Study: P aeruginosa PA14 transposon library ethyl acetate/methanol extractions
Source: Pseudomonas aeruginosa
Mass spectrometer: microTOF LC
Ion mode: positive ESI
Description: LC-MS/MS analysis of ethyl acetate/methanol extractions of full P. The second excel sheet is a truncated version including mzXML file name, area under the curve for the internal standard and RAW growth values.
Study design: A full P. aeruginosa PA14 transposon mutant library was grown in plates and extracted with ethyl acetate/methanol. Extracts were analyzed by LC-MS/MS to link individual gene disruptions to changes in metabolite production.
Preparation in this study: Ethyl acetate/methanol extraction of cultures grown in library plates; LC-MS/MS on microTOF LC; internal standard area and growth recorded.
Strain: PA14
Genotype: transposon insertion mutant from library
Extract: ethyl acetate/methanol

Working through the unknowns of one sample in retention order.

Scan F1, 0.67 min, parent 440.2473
High | 70.061	147.073	169.132 [C9H17N2O+]	211.147 [C16H19+]	244.128
Mid | 86.091	99.022	126.055 [C6H8NO2+]	136.076 [C8H10NO+]	181.092 [C4H13N4O4+]	195.112 [C10H15N2O2+]	208.089	213.088 [C9H13N2O4+]	221.047	227.103 [C10H15N2O4+]	229.153 [C11H21N2O3+]	231.109 [C8H15N4O4+]	245.135	281.062	287.115	307.059	311.093	326.201	350.074	369.171	391.015
Low | 196.078 [C13H10NO+]	197.130 [C10H17N2O2+]
Assignment: C20H34N5O6+; most likely C20H33N5O6 as [M+H]+. No structure assigned. This scan alone may not settle the call. (p = 0.83).
Ranked candidates for C20H33N5O6 [M+H]+: CC(C)C(NC(=O)C1CCCN1)C(=O)N1CCCC1C(=O)NC(CCC(N)=O)C(=O)O (in silico): 0.19 | not listed: 0.81

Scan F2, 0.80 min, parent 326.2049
High | 213.124 [C10H17N2O3+]
Mid | 70.062	100.021	116.068	137.003	146.025	147.020	172.039 [C10H6NO2+]	178.094	180.048	181.086 [C10H13O3+]	190.031	191.041	199.977	201.123 [C9H17N2O3+]	207.088	208.087	211.145 [C11H19N2O2+]	212.154	214.006	214.136	215.136	227.106	257.093	277.109	292.144	302.076
Low | 94.063
Assignment: Tentative composition C16H28N3O4+. (p = 0.58).
Ranked candidates for C16H27N3O4 [M+H]+: Ile-Pro-Pro, CCC(C)C(N)C(=O)N1CCCC1C(=O)N1CCCC1C(=O)O: 0.38 | Leu-Pro-Pro, CC(C)CC(N)C(=O)N1CCCC1C(=O)N1CCCC1C(=O)O: 0.12 | not listed: 0.50

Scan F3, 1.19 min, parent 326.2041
High | 213.122 [C10H17N2O3+]
Mid | 70.061	146.026	147.052	150.058	150.128 [C10H16N+]	158.096 [C11H12N+]	166.064 [C12H8N+]	172.034 [C5H6N3O4+]	175.123 [C11H15N2+]	181.960	183.144	190.040	195.086	205.075	207.042	208.108 [C10H14N3O2+]	211.150	214.125	225.103	250.190 [C14H24N3O+ loss of C2H4O3]	251.119	294.196	296.113	302.021	303.085	311.049	319.082
Assignment: Tentative composition C16H28N3O4+. (p = 0.58).
Ranked candidates for C16H27N3O4 [M+H]+: Ile-Pro-Pro, CCC(C)C(N)C(=O)N1CCCC1C(=O)N1CCCC1C(=O)O: 0.38 | Leu-Pro-Pro, CC(C)CC(N)C(=O)N1CCCC1C(=O)N1CCCC1C(=O)O: 0.12 | not listed: 0.50

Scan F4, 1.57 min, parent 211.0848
High | 168.066	183.092 [C12H11N2+ loss of CO]	196.061	211.086 [C13H11N2O+ precursor]
Mid | 169.068	184.095	197.066
Low | 70.061	84.936	115.056	118.063	128.059	129.071	139.055	140.046	141.059	142.055	156.992	166.072	167.057	176.025	178.052	179.061 [C12H7N2+ loss of CH4O]	181.073	182.089	195.068	197.927
Assignment: Tentative composition C13H11N2O+. Likely class: Diazanaphthalenes. (p = 0.77).
Ranked candidates for C13H10N2O [M+H]+: Pyocyanin, C[n+]1c2ccccc2nc2c([O-])cccc21: 0.29 | not listed: 0.71

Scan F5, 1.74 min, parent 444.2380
High | 173.129 [C8H17N2O2+]	244.129 [C10H18N3O4+]
Mid | 86.094	130.045	147.076 [C5H11N2O3+]	169.129	174.109	196.147	201.120	227.104 [C10H15N2O4+]	230.113 [C9H16N3O4+]	280.112 [C9H18N3O7+]
Low | 70.061	84.046 [C4H6NO+]	103.059	115.088 [C5H11N2O+]	141.069 [C11H9+]	148.091	170.130	182.098 [C13H12N+]	199.113 [C14H15O+]	213.127 [C15H17O+]	215.127 [C11H19O4+]	216.132 [C9H18N3O3+]	233.062 [C16H9O2+]	274.054 [C10H12NO8+]	319.105	331.219 [C16H31N2O5+]
Assignment: Tentative composition C20H34N3O8+. (p = 0.58).
Ranked candidates for C20H33N3O8 [M+H]+: CC(C)(C)OC(=O)NCCCCC(NC(=O)OC(C)(C)C)C(=O)ON1C(=O)CCC1=O: 0.48 | not listed: 0.52

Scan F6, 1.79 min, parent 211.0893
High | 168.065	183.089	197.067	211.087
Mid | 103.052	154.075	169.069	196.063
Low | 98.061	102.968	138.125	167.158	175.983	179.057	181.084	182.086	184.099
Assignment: Tentative composition C13H11N2O+. This scan alone may not settle the call. Some main peaks are unassigned, so the spectrum may be mixed.

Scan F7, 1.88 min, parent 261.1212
High | 98.059 [C5H8NO+]	107.049 [C7H7O+]	119.050 [C8H7O+]	136.075 [C8H10NO+]	154.073	155.082 [C7H11N2O2+]
Mid | 70.064 [C4H8N+]	71.068	84.034	91.056 [C7H7+]	94.044	95.042	113.075	120.077	128.002	147.066	152.080	153.064	158.000	159.067	188.108 [C12H14NO+ loss of C2H3NO2]	197.130	198.933	200.109 [C13H14NO+ loss of CH3NO2]	213.019	213.094	223.090	234.139
Assignment: Likely cyclo(tyrosyl-prolyl), O=C1NC(Cc2ccc(O)cc2)C(=O)N2CCCC12 or a close isomer (C14H16N2O3, [M+H]+). Likely class: Carboxylic acids and derivatives. (p = 0.81).
Ranked candidates for C14H16N2O3 [M+H]+: cyclo(tyrosyl-prolyl), O=C1NC(Cc2ccc(O)cc2)C(=O)N2CCCC12: 0.81 | O=C1NC2CCCN(C2=O)C1Cc1ccc(O)cc1: 0.04 | not listed: 0.15

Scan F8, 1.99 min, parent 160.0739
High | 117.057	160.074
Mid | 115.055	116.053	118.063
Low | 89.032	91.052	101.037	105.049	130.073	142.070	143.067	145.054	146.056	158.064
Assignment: Tentative composition C8H11NNaO+. This scan alone may not settle the call.

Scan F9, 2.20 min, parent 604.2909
High | 136.075 [C8H10NO+]	169.133 [C9H17N2O+]	197.127 [C10H17N2O2+]	227.102 [C10H15N2O4+]	233.128 [C13H17N2O2+]	261.125	326.171	360.190	441.235	489.234 [C24H33N4O7+]
Mid | 70.064 [C4H8N+]	116.073	170.136	201.123 [C9H17N2O3+]	228.104	229.117	234.129	244.132	245.114 [C10H17N2O5+]	262.128	314.177 [C19H24NO3+]	327.176	342.181	361.205	461.237 [C23H33N4O6+]	490.242	604.292 [C29H42N5O9+ precursor]
Low | 198.127 [C14H16N+]
Assignment: Likely beta-casochemotide-1, CC(C)C(NC(=O)C1CCCN1C(=O)C(N)Cc1ccc(O)cc1)C(=O)NC(CCC(=O)O)C(=O)N1CCCC1C(=O)O or a close isomer (C29H41N5O9, [M+H]+). Likely class: Polypeptides. (p = 0.73).
Ranked candidates for C29H41N5O9 [M+H]+: beta-casochemotide-1, CC(C)C(NC(=O)C1CCCN1C(=O)C(N)Cc1ccc(O)cc1)C(=O)NC(CCC(=O)O)C(=O)N1CCCC1C(=O)O: 0.73 | not listed: 0.27

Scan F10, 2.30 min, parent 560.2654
High | 169.097 [C8H13N2O2+]	245.114 [C10H17N2O5+]
Mid | 120.080 [C8H10N+]	141.102 [C7H13N2O+]	217.132 [C13H17N2O+]	246.119	316.165	392.180
Low | 70.063	86.094	148.061	170.100	199.110	212.106	227.105	247.117	255.111	263.142	270.161	298.153	317.168	393.184	489.228
Assignment: Likely CC(N)C(=O)N1CCCC1C(=O)NC(Cc1ccccc1)C(=O)N1CCCC1C(=O)NC(CCC(=O)O)C(=O)O or a close isomer (C27H37N5O8, [M+H]+). (p = 0.78).
Ranked candidates for C27H37N5O8 [M+H]+: CC(N)C(=O)N1CCCC1C(=O)NC(Cc1ccccc1)C(=O)N1CCCC1C(=O)NC(CCC(=O)O)C(=O)O: 0.78 | not listed: 0.22

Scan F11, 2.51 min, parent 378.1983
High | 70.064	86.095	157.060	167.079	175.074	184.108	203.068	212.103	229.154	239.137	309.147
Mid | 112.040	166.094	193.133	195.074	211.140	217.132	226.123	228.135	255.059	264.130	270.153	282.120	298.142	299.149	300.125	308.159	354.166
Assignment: Reads as magnesium adduct ion (MgC18H30N2O5+). (p = 0.60)

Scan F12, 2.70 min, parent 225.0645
High | 179.062 [C12H7N2+ loss of CH2O2]	207.059
Mid | 96.959	150.035	152.059	171.054 [C10H7N2O+ loss of C3H2O]	172.056	174.983	176.991	178.030	178.188	180.068	181.074	182.081	184.968	185.078	197.074	198.071	208.057	222.082
Low | 208.255
Assignment: Likely phenazine-1-carboxylic acid, O=C(O)c1cccc2nc3ccccc3nc12 (C13H8N2O2, [M+H]+). This scan alone may not settle the call. (p = 0.87).
Ranked candidates for C13H8N2O2 [M+H]+: phenazine-1-carboxylic acid, O=C(O)c1cccc2nc3ccccc3nc12: 0.87 | not listed: 0.13

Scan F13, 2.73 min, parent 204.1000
High | 159.068	172.074 [C11H10NO+ loss of CH4O]
Mid | 116.043	120.045 [C7H6NO+ loss of C5H8O]	131.071	133.078	160.071	175.070	202.120
Low | 104.051	115.056	129.028	145.054	148.113 [C10H14N+ loss of C2O2]	158.056	168.091	173.086	176.073	182.055	186.085
Assignment: Tentative composition C12H14NO2+. (p = 0.56).
Ranked candidates for C12H13NO2 [M+H]+: 1-hydroxy-2-propylquinolin-4-one, CCCc1cc(=O)c2ccccc2n1O: 0.46 | not listed: 0.54

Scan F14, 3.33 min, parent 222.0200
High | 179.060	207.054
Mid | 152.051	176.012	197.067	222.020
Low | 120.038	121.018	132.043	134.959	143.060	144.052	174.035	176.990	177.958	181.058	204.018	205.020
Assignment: Likely metal adduct ion. This scan alone may not settle the call. (p = 0.55)

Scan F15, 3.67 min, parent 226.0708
High | 179.059	180.067 [C9H10NO3+ loss of CH2O2]	207.050
Mid | 147.059	153.042	154.059	181.073	183.045	212.055 [C9H10NO5+ loss of CH2]	213.060
Low | 149.060 [C9H9O2+ loss of CH3NO3]	156.091	158.056	170.063	186.041	211.088	214.986
Assignment: Tentative composition C10H12NO5+. (p = 0.50)

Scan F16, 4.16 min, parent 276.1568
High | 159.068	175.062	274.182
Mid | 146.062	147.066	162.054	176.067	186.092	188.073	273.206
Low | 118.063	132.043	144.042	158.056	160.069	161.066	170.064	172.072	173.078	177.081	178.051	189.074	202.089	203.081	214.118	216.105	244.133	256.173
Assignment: Ion formula C16H22NO3+; adduct and structure open. Some main peaks are unassigned, so the spectrum may be mixed.

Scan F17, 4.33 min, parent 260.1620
High | 175.061	260.165 [C16H22NO2+ precursor]
Mid | 146.059 [C9H8NO+]	147.068	176.064	186.055	188.068	258.148
Low | 105.036	119.073	131.071	132.043	133.056	139.085	144.072	148.074	158.067	159.071	160.074	162.052	174.902	177.076	187.056	189.076	200.072	201.075	202.082	203.103
Assignment: C16H22NO2+; most likely C16H21NO2 as [M+H]+. No structure assigned. (p = 0.79).
Ranked candidates for C16H21NO2 [M+H]+: 2-heptyl-3-hydroxy-4(1H)-Quinolone, CCCCCCCc1nc2ccccc2c(O)c1O: 0.18 | not listed: 0.82

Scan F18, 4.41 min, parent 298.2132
High | 159.067	172.075 [C11H10NO+]	298.217 [C20H28NO+ precursor]
Mid | 160.071	173.082	184.070	296.204
Low | 133.048	146.059	154.066	158.056	174.081	175.054	176.067	183.062	185.081	186.092 [C12H12NO+]	188.066	198.089 [C13H12NO+]	199.096	200.112	202.097	210.094	212.103	214.113	225.103	226.115	283.193
Assignment: Tentatively CCCCCCCCC=CCc1cc(=O)c2ccccc2[nH]1 or a related isomer (C20H27NO, [M+H]+). Likely class: Quinolines and derivatives. (p = 0.51).
Ranked candidates for C20H27NO [M+H]+: CCCCCCCCC=CCc1cc(=O)c2ccccc2[nH]1: 0.51 | 2-[(E)-dec-1-enyl]-1-methylquinolin-4-one, CCCCCCCCC=Cc1cc(=O)c2ccccc2n1C: 0.06 | 2-octyl-1-prop-1-enylquinolin-4-one, CC=Cn1c(CCCCCCCC)cc(=O)c2ccccc21: 0.04 | not listed: 0.39

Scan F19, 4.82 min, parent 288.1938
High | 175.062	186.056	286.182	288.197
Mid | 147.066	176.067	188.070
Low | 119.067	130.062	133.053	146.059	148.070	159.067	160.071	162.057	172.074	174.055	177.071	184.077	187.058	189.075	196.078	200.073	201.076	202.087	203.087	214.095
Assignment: Ion formula C18H26NO2+; adduct and structure open.
